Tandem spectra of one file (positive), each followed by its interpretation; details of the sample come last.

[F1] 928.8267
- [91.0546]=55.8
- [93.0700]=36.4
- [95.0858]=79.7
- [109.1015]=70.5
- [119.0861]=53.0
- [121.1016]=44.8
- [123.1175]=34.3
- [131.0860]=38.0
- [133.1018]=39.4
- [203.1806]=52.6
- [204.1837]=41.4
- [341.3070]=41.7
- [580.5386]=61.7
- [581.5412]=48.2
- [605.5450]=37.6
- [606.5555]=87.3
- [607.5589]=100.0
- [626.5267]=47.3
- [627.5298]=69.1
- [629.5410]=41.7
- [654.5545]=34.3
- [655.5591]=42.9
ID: Composition C59H108NO6+; not identified further. Likely class: Glycerolipids. What was isolated is the M+2 isotope of that ion. (p = 0.98). tR 28.1 min.

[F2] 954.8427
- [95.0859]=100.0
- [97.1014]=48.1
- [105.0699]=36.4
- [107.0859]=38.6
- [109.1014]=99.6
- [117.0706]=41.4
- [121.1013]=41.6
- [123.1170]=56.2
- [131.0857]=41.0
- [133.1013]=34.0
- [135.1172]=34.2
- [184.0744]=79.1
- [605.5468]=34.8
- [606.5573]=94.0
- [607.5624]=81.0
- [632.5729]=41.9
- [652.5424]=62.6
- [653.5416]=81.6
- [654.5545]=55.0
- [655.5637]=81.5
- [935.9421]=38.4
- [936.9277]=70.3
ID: By mass alone: 135.1172 C10H15+, 133.1013 C10H13+, 131.0857 C10H11+, 123.1170 C9H15+, 121.1013 C9H13+, 117.0706 C9H9+, 109.1014 C8H13+, 107.0859 C8H11+, 105.0699 C8H9+, 97.1014 C7H13+, 95.0859 C7H11+. tR 28.1 min.

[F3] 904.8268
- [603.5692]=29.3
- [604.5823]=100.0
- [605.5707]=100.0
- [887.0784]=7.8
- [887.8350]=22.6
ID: Composition C57H108NO6+; not identified further. What was isolated is the M+2 isotope of that ion. tR 28.1 min.

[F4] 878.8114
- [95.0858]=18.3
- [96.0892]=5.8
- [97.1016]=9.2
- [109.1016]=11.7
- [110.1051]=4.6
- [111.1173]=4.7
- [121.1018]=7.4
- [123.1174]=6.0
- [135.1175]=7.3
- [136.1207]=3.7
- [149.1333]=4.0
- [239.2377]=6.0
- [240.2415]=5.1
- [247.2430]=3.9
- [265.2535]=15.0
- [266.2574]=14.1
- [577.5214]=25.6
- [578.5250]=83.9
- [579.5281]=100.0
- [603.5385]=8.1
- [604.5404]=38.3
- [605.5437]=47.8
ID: Best ion formula, uncertain: C55H106NO6+. What was isolated is the M+2 isotope of that ion. tR 28.2 min.

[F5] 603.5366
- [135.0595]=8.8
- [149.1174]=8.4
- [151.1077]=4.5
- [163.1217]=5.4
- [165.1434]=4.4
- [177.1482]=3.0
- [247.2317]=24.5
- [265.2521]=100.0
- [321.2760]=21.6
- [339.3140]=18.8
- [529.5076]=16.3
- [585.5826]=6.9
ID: Composition C39H71O4+; not identified further. This scan alone may not settle the call. tR 28.2 min.

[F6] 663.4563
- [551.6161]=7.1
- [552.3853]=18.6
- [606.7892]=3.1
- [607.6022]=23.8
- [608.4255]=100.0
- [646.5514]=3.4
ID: Composition C42H64O4P+; not identified further. This scan alone may not settle the call. tR 28.2 min.

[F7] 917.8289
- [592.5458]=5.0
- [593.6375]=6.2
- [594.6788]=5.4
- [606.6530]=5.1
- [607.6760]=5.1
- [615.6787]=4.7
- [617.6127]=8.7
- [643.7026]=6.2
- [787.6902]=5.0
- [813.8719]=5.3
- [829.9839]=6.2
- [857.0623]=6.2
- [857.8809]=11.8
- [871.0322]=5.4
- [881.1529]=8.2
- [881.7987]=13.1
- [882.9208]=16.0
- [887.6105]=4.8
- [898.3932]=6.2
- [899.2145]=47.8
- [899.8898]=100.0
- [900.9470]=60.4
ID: Best ion formula, uncertain: C57H109N2O6+. This ion alone may not settle the call. Some main peaks are unassigned, so the spectrum may be mixed. tR 28.2 min.

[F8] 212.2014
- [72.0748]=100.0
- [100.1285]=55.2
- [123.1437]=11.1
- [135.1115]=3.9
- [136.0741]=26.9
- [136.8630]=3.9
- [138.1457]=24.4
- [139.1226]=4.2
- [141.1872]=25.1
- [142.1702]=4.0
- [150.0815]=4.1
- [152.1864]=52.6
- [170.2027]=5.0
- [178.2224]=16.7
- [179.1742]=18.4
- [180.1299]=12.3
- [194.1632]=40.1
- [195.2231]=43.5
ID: Best ion formula, uncertain: C13H26NO+. Some main peaks are unassigned, so the spectrum may be mixed. tR 28.3 min.

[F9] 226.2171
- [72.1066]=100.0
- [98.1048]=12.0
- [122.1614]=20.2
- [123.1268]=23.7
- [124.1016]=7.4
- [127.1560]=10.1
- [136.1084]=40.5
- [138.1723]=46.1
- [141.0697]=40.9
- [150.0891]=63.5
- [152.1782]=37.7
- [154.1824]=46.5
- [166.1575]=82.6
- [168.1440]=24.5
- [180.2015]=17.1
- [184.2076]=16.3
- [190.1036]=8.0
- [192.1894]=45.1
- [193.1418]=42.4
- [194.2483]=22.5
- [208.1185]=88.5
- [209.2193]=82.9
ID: Best ion formula, uncertain: C14H28NO+. This scan alone may not settle the call. Some main peaks are unassigned, so the spectrum may be mixed. tR 28.3 min.

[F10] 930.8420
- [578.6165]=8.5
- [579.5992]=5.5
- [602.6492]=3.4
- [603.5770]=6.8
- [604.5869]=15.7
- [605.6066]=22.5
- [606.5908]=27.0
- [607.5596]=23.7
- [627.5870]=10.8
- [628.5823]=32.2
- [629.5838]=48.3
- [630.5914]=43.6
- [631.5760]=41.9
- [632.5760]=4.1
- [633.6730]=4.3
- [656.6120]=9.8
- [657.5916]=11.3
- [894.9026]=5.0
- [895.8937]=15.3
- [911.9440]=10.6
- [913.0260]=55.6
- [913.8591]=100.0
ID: Composition C59H110NO6+; not identified further. What was isolated is the M+2 isotope of that ion. tR 28.3 min.

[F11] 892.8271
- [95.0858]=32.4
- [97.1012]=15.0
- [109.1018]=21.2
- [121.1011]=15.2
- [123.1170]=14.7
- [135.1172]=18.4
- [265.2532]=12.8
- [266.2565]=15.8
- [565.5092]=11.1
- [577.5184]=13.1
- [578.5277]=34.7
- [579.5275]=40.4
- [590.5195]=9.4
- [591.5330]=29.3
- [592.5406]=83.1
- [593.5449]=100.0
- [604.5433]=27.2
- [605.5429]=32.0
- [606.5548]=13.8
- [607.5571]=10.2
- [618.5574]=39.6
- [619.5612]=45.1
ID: Best ion formula, uncertain: C56H108NO6+. What was isolated is the M+2 isotope of that ion. tR 28.4 min.

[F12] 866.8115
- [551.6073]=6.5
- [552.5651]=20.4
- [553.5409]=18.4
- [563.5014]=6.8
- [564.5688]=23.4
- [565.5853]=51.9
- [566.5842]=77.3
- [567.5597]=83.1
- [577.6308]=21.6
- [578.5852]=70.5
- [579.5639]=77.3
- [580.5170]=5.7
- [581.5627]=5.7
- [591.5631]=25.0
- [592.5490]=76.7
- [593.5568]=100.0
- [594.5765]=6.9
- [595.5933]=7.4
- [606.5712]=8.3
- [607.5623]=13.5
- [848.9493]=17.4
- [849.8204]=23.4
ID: Best ion formula, uncertain: C54H106NO6+. What was isolated is the M+2 isotope of that ion. tR 28.4 min.

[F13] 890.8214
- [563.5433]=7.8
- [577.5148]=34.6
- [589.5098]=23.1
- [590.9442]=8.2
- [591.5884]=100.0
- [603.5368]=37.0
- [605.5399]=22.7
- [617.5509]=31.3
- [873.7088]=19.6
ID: Composition C56H108NO6+; not identified further. tR 28.4 min.

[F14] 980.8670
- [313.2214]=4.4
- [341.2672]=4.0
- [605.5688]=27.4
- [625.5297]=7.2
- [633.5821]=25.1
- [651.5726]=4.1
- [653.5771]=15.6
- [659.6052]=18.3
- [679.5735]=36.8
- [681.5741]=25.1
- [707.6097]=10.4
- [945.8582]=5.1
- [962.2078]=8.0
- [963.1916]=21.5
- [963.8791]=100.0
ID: Best ion formula, uncertain: C63H114NO6+. tR 28.5 min.

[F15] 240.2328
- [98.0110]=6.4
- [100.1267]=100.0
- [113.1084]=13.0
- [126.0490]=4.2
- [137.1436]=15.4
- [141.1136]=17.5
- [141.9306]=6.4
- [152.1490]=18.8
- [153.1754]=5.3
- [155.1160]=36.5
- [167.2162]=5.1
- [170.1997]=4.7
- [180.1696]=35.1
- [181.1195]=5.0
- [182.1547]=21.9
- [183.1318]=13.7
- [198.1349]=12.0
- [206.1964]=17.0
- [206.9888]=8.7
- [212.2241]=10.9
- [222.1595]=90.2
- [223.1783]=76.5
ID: Best ion formula, uncertain: C15H30NO+. This ion alone may not settle the call. Some main peaks are unassigned, so the spectrum may be mixed. tR 28.5 min.

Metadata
Species: Homo sapiens
Acquired on: LTQ Orbitrap Velos
Study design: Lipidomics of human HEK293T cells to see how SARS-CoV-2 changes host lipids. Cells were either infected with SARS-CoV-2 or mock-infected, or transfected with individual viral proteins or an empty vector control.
This injection: strain: HEK293T-ACE2; time: 24 h; treatment: SARS-CoV-2 infection (USA-WA1/2020); material: cells
Project: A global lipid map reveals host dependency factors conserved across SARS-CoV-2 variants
